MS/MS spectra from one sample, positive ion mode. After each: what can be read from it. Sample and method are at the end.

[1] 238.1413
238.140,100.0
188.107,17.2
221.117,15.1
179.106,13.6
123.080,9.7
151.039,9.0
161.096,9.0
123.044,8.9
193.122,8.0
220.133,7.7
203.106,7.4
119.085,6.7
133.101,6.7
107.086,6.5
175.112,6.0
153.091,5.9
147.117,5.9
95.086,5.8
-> By mass alone: 95.086 C7H11+. No confident formula. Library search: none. RT 352 s.

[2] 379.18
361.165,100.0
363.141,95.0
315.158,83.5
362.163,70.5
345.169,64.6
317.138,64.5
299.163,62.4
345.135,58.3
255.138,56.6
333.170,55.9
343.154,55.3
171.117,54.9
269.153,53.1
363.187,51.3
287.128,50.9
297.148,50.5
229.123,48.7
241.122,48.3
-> Probably not a sample metabolite as such: calcium adduct ion, CaC16H34NO4Cl+. Confidence 0.66. RT 352 s.

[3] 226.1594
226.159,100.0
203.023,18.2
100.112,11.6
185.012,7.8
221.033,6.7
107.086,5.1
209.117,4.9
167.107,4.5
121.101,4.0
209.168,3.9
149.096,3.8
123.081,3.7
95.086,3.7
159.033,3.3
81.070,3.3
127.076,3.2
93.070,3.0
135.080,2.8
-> By mass alone: 121.101 C9H13+, 107.086 C8H11+, 95.086 C7H11+, 93.070 C7H9+, 81.070 C6H9+. No confident formula. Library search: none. RT 365 s.

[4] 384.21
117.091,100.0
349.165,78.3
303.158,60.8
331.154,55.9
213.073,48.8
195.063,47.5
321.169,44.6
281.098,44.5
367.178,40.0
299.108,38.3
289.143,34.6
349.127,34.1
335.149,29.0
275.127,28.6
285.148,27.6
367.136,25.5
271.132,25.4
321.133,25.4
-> No confident formula. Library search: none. RT 364 s.

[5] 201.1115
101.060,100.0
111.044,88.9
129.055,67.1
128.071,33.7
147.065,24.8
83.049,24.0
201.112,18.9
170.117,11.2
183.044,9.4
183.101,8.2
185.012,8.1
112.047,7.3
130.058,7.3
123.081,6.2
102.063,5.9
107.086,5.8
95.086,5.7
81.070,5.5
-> Possibly a dimer of the ion at 101.060. By mass alone: 107.086 C8H11+, 95.086 C7H11+, 81.070 C6H9+. No confident formula. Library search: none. RT 365 s.

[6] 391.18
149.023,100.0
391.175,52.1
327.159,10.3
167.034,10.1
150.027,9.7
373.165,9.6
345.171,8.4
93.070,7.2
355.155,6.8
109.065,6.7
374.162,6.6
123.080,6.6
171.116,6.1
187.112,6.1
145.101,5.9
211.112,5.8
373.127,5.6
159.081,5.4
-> By mass alone: 171.116 C13H15+, 145.101 C11H13+, 93.070 C7H9+. No confident formula. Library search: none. RT 353 s.

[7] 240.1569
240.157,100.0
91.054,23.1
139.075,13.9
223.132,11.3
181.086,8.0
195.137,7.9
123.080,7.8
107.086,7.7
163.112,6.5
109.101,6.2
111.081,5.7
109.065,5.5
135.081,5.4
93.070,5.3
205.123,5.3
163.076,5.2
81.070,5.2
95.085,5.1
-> No confident formula. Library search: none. RT 351 s.

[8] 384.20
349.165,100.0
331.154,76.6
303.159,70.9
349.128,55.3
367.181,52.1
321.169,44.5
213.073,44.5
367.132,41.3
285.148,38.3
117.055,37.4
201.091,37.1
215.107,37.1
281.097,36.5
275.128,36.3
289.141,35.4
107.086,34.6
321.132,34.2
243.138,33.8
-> By mass alone: 117.055 C5H9O3+, 107.086 C8H11+. No confident formula. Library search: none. RT 354 s.

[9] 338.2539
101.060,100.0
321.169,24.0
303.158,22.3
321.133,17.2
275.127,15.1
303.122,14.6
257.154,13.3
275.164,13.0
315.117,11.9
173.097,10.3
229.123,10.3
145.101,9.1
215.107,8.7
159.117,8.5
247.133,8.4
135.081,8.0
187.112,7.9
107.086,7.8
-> By mass alone: 107.086 C8H11+. No confident formula. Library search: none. RT 368 s.

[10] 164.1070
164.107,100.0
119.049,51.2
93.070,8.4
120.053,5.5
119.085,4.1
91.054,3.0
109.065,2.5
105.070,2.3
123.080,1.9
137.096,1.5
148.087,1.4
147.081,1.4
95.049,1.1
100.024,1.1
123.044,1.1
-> By mass alone: 119.085 C9H11+, 93.070 C7H9+, 91.054 C7H7+. No confident formula. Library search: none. RT 355 s.

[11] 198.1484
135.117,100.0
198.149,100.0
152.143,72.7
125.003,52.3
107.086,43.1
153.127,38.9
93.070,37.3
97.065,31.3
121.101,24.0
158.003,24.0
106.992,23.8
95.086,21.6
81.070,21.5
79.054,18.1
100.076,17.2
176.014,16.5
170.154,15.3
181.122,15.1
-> By mass alone: 152.143 C10H18N+, 135.117 C10H15+, 121.101 C9H13+, 107.086 C8H11+, 95.086 C7H11+, 93.070 C7H9+, 81.070 C6H9+, 79.054 C6H7+. No confident formula. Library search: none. RT 352 s.

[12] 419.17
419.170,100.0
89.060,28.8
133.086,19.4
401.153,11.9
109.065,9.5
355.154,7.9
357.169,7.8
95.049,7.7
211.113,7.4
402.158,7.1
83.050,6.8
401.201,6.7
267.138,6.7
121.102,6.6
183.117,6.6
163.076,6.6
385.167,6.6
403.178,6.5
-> By mass alone: 121.102 C9H13+, 89.060 C4H9O2+, 83.050 C5H7O+. Often a marker: 89.060 (polyethylene glycol unit); isomers are possible. No confident formula. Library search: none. RT 351 s.

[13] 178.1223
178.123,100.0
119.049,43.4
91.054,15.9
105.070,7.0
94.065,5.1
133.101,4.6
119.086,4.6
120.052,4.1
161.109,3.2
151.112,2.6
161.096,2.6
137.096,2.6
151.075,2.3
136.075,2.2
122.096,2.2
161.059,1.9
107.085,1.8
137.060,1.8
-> By mass alone: 133.101 C10H13+, 122.096 C8H12N+, 119.086 C9H11+, 105.070 C8H9+, 94.065 C6H8N+, 91.054 C7H7+. Often a marker: 91.054 (benzyl or tropylium); isomers are possible. No confident formula. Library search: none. RT 356 s.

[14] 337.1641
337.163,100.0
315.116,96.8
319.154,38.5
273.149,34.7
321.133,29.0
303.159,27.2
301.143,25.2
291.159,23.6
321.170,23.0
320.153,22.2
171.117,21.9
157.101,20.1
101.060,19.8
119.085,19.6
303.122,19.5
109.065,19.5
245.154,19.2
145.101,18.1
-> By mass alone: 171.117 C13H15+, 157.101 C12H13+, 145.101 C11H13+, 119.085 C9H11+. No confident formula. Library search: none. RT 355 s.

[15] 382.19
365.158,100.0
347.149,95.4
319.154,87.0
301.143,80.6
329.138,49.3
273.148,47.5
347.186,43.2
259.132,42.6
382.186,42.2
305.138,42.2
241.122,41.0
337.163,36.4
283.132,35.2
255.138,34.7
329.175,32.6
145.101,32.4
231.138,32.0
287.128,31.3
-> Probably not a sample metabolite as such: calcium adduct ion, CaC18H32NO5+. Confidence 0.68. RT 365 s.

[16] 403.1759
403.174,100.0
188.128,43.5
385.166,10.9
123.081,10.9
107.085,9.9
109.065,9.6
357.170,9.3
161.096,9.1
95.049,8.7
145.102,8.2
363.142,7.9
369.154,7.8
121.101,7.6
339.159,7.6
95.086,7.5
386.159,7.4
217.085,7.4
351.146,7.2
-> By mass alone: 145.102 C11H13+, 121.101 C9H13+, 107.085 C8H11+, 95.086 C7H11+. No confident formula. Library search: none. RT 353 s.

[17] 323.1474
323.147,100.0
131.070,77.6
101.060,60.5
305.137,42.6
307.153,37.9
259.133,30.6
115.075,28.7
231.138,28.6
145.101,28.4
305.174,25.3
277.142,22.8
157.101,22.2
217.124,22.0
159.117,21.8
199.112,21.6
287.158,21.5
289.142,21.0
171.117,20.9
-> By mass alone: 171.117 C13H15+, 159.117 C12H15+, 157.101 C12H13+, 145.101 C11H13+. No confident formula. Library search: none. RT 366 s.

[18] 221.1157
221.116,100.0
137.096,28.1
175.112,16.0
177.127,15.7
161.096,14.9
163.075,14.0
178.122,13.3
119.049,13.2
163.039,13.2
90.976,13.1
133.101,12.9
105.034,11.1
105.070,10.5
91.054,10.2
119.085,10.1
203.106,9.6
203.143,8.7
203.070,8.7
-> By mass alone: 133.101 C10H13+, 119.085 C9H11+, 105.070 C8H9+, 91.054 C7H7+. Often a marker: 91.054 (benzyl or tropylium); isomers are possible. No confident formula. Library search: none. RT 368 s.

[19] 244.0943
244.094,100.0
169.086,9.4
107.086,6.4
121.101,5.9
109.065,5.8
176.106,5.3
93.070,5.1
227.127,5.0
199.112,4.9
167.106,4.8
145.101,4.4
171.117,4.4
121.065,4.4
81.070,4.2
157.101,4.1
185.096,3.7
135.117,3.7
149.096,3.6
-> By mass alone: 145.101 C11H13+, 135.117 C10H15+, 121.101 C9H13+, 107.086 C8H11+, 93.070 C7H9+, 81.070 C6H9+. No confident formula. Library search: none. RT 356 s.

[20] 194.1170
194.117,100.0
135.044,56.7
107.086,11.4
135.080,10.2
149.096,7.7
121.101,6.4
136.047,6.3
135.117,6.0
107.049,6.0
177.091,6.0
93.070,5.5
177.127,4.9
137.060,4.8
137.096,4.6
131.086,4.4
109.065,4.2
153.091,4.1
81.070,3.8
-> By mass alone: 135.117 C10H15+, 131.086 C10H11+, 121.101 C9H13+, 107.086 C8H11+, 93.070 C7H9+, 81.070 C6H9+. No confident formula. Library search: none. RT 357 s.

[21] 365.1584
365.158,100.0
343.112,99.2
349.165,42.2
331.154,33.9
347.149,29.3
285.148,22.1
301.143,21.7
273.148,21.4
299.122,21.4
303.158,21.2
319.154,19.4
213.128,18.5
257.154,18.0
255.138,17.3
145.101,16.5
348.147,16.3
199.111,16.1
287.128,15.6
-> By mass alone: 145.101 C11H13+. No confident formula. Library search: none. RT 358 s.

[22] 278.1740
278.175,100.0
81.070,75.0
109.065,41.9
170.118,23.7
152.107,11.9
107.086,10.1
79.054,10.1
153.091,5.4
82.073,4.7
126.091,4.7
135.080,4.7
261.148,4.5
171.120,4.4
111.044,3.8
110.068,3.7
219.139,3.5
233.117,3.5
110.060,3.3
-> By mass alone: 107.086 C8H11+, 81.070 C6H9+, 79.054 C6H7+. No confident formula. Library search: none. RT 365 s.

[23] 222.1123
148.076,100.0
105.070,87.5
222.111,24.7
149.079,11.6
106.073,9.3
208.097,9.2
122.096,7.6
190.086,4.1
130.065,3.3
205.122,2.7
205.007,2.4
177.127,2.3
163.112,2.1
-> By mass alone: 122.096 C8H12N+, 105.070 C8H9+. No confident formula. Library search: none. RT 356 s.

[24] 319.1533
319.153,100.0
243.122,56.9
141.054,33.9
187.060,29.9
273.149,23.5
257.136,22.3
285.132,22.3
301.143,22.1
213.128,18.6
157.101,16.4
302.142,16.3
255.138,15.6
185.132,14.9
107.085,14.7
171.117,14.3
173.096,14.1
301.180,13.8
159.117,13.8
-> By mass alone: 171.117 C13H15+, 159.117 C12H15+, 157.101 C12H13+, 107.085 C8H11+. No confident formula. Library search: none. RT 366 s.

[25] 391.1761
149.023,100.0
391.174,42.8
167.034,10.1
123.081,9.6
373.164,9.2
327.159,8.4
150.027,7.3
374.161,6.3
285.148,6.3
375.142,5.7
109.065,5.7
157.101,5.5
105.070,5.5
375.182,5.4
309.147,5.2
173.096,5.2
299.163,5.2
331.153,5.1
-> By mass alone: 157.101 C12H13+, 105.070 C8H9+. No confident formula. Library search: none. RT 367 s.

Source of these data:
Source given for the study: environmental samples
Instrument: Q Exactive
Preparation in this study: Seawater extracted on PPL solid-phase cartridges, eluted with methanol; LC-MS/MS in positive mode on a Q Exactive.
Material: seawater dissolved organic matter
Extract: PPL solid-phase extraction
Method: positive mode
Study: Marine DOM Hawaii K-Bay Survey
